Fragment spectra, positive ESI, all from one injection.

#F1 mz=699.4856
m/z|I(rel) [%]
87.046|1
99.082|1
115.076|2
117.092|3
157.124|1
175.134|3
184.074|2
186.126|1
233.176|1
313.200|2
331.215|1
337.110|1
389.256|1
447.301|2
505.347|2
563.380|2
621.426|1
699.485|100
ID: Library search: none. Formula: undetermined. Small ions: 117.092 C6H13O2+, 99.082 C6H11O+, 87.046 C4H7O2+. Retention 9.0 min.

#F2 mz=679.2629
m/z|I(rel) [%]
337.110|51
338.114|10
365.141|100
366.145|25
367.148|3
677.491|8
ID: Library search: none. Candidate ion formulas, none certain: C33H43O15+ (score 0.25, explains 91%). Retention 8.1 min.

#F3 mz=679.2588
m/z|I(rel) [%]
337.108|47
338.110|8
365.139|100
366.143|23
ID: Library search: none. Candidate ion formulas, none certain: C33H43O15+ (score 0.43, explains 100%); C31H44NaO15+ (score 0.11, explains 100%). Retention 9.2 min.

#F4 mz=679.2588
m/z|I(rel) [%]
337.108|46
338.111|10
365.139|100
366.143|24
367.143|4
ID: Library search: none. Candidate ion formulas, none certain: C33H43O15+ (score 0.35, explains 95%). Retention 9.1 min.

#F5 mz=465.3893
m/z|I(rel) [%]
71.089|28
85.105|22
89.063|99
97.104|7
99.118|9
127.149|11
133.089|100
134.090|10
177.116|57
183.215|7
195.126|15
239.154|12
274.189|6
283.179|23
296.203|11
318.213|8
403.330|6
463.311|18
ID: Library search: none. Formula: undetermined. Small ions: 127.149 C9H19+, 99.118 C7H15+. Retention 7.4 min.

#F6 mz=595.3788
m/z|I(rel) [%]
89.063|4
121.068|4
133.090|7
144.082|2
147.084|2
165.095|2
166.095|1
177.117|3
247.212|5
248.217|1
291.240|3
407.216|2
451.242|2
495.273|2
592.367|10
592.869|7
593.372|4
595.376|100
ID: Tentative composition C31H56NaO9+. A better scan would help confirm this. Retention 7.0 min.

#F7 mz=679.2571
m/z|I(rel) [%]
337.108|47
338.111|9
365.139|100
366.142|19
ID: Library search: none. Candidate ion formulas, none certain: C33H43O15+ (score 0.30, explains 89%); C31H44NaO15+ (score 0.12, explains 89%). Retention 9.0 min.

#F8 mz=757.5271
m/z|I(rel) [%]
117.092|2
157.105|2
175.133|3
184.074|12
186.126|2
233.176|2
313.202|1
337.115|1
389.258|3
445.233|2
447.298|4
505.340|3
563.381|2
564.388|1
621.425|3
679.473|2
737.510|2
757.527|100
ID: Tentative composition C42H75N2NaO6P+. Another ion of the same compound would help confirm this. (p = 0.87). Retention 9.4 min.
Fragment ions: 117.092: C6H13O2+; 679.473: C36H69N2NaO6P+ loss of C6H6; 757.527: precursor

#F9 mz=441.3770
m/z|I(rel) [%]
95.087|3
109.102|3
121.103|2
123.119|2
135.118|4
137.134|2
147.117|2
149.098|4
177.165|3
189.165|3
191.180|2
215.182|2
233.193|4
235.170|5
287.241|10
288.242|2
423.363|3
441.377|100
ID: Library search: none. Candidate ion formulas, none certain: C27H53O2S+ (score 0.11, explains 92%). Neutral losses: H2O to 423.363. Small ions: 137.134 C10H17+, 135.118 C10H15+, 121.103 C9H13+, 109.102 C8H13+, 95.087 C7H11+. Retention 9.0 min.

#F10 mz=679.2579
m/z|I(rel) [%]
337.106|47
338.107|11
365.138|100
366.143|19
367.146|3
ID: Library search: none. Candidate ion formulas, none certain: C33H43O15+ (score 0.30, explains 96%). Retention 9.7 min.

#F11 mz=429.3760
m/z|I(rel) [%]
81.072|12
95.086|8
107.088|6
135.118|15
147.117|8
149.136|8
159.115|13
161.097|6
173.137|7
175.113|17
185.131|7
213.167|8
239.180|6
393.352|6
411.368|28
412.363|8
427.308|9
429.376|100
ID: Tentative composition C29H49O2+. Retention 9.4 min.

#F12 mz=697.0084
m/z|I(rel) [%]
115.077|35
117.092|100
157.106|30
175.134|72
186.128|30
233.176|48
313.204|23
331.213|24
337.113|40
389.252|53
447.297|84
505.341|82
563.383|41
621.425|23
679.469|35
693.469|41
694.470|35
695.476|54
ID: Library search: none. Formula: undetermined. Small ions: 115.077 C6H11O2+. Retention 9.0 min.

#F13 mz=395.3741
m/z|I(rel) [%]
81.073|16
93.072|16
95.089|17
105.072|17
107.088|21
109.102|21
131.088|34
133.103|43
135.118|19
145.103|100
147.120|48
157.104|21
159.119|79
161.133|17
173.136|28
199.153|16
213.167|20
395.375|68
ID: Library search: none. Formula: undetermined. Small ions: 135.118 C10H15+, 109.102 C8H13+. Retention 7.8 min.

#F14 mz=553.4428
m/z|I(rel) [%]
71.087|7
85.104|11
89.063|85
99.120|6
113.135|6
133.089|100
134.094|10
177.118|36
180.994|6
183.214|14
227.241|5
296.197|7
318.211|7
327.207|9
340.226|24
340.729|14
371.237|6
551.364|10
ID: Tentative composition C28H61N2O8+. Another ion of the same compound would help confirm this. Some main peaks are unassigned, so the spectrum may be mixed. Retention 7.5 min.

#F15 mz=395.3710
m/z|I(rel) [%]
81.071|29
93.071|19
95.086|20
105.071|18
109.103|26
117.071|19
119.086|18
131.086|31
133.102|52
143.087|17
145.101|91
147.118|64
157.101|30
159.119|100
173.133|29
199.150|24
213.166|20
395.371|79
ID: Ion C29H47+, likely [M+H-2H2O]+ of C29H50O2; structure open. (p = 0.89). Retention 9.2 min.
Fragment ions: 81.071: C6H9+; 95.086: C7H11+; 105.071: C8H9+; 117.071: C9H9+; 119.086: C9H11+; 131.086: C10H11+; 133.102: C10H13+; 143.087: C11H11+; 145.101: C11H13+; 157.101: C12H13+; 173.133: C13H17+

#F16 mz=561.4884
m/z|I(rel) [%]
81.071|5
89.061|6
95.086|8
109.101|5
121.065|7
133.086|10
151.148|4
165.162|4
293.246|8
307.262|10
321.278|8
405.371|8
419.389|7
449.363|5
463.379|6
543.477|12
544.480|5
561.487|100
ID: Ion formula C36H65O4+; adduct and structure open. A better scan would help confirm this. (p = 0.97). Retention 6.9 min.
Fragment ions: 81.071: C6H9+; 95.086: C7H11+; 109.101: C8H13+; 121.065: C8H9O+; 151.148: C11H19+; 165.162: C12H21+; 293.246: C19H33O2+; 307.262: C20H35O2+; 321.278: C21H37O2+; 405.371: C27H49O2+; 419.389: C28H51O2+; 449.363: C28H49O4+; 463.379: C29H51O4+ loss of C7H14; 543.477: C36H63O3+ loss of H2O; 561.487: precursor

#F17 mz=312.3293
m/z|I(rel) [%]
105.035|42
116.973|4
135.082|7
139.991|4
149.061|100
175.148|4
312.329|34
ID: Tentative composition C20H42NO+. A better scan would help confirm this. Some main peaks are unassigned, so the spectrum may be mixed. Retention 8.9 min.

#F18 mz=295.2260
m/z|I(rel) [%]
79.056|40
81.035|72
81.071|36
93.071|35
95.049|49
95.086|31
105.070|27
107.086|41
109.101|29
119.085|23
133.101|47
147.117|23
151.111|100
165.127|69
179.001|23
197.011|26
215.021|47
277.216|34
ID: A weak lead: FA 18:3;O, C18H30O3, [M+H]+. (p = 0.69). Retention 6.8 min.
Fragment ions: 79.056: C6H7+; 81.035: C5H5O+; 81.071: C6H9+; 93.071: C7H9+; 95.049: C6H7O+; 95.086: C7H11+; 105.070: C8H9+; 107.086: C8H11+; 109.101: C8H13+; 119.085: C9H11+; 133.101: C10H13+; 147.117: C11H15+; 151.111: C10H15O+; 165.127: C11H17O+; 277.216: C18H29O2+ loss of H2O

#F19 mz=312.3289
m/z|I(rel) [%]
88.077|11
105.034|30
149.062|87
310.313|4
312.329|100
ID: Ion formula C20H42NO+; adduct and structure open. A better scan would help confirm this. Retention 8.9 min.

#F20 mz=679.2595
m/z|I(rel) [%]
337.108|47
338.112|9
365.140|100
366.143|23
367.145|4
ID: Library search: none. Candidate ion formulas, none certain: C33H43O15+ (score 0.35, explains 92%). Retention 8.7 min.

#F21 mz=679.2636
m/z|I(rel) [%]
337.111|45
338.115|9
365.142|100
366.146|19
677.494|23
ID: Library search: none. Candidate ion formulas, none certain: C33H43O15+ (score 0.20, explains 85%). Retention 7.9 min.

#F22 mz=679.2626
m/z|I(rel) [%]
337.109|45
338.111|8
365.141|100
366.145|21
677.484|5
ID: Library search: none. Candidate ion formulas, none certain: C33H43O15+ (score 0.26, explains 89%). Retention 8.1 min.

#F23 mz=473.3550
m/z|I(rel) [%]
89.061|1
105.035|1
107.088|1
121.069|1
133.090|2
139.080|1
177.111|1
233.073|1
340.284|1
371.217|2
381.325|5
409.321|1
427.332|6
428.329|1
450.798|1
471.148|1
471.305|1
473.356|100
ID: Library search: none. Formula: undetermined. Neutral losses: CH3NO to 428.329. Small ions: 89.061 C4H9O2+. Possible markers: 89.061 (polyethylene glycol unit). Retention 7.1 min.

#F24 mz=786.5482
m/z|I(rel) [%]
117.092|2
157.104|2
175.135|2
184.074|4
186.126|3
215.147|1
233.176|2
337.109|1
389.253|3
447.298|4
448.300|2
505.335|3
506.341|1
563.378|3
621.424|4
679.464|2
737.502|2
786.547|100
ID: Tentative composition C44H78NNaO7P+. Another ion of the same compound would help confirm this. (p = 0.72). Retention 9.7 min.
Fragment ions: 117.092: C6H13O2+

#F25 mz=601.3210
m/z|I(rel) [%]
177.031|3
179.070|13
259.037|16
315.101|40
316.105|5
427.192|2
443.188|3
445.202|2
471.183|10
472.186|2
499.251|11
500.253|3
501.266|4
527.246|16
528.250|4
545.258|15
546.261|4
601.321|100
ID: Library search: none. Candidate ion formulas, none certain: C28H50NaO12+ (score 0.13, explains 100%). Neutral losses: C4H8 to 545.258. Retention 8.2 min.

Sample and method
Species: Homo sapiens
Acquired on: maXis
Study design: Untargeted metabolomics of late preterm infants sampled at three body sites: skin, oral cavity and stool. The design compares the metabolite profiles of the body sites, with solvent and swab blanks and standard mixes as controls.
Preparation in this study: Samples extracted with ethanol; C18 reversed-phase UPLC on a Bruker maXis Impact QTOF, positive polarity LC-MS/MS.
Material: oral cavity swab
Method: C18 RP-UPLC maXis Impact positive mode
Clinical group: healthy late preterm infant
